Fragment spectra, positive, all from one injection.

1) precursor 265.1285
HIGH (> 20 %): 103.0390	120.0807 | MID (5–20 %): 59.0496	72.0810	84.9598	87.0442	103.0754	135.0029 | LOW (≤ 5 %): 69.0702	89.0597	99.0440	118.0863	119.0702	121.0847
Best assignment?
Losses from the precursor: C6H10O5 to 103.0754. By mass alone: 120.0807 C8H10N+, 103.0754 C5H11O2+, 103.0390 C4H7O3+, 87.0442 C4H7O2+, 72.0810 C4H10N+, 59.0496 C3H7O+. Possible markers: 120.0807 (phenylalanine immonium). Retention 1.7 min.

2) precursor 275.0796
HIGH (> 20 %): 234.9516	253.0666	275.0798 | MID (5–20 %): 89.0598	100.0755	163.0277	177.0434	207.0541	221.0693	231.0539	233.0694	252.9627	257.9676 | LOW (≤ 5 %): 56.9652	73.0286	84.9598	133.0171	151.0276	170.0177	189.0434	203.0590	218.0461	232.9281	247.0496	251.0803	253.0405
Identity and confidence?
By mass alone: 100.0755 C5H10NO+, 89.0598 C4H9O2+. Retention 2.8 min.

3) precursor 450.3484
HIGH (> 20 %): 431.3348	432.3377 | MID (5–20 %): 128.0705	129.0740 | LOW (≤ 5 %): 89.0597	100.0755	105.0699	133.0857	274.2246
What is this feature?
Tentative composition C27H46NO4+. The selected precursor is its M+2 isotope peak. Retention 4.3 min.

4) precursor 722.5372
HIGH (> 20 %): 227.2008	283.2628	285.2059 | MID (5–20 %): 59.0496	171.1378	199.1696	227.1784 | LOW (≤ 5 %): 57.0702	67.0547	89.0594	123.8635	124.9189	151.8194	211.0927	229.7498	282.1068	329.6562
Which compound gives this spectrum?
By mass alone: 171.1378 C10H19O2+, 59.0496 C3H7O+. Formula candidates: C45H72NO6+ 0.10. Retention 9.3 min.

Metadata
Species: Homo sapiens
Acquired on: Q Exactive
Study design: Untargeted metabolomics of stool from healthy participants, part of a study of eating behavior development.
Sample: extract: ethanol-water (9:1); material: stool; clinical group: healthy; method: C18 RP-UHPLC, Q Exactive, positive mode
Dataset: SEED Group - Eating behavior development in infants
Tags: Metabolomics
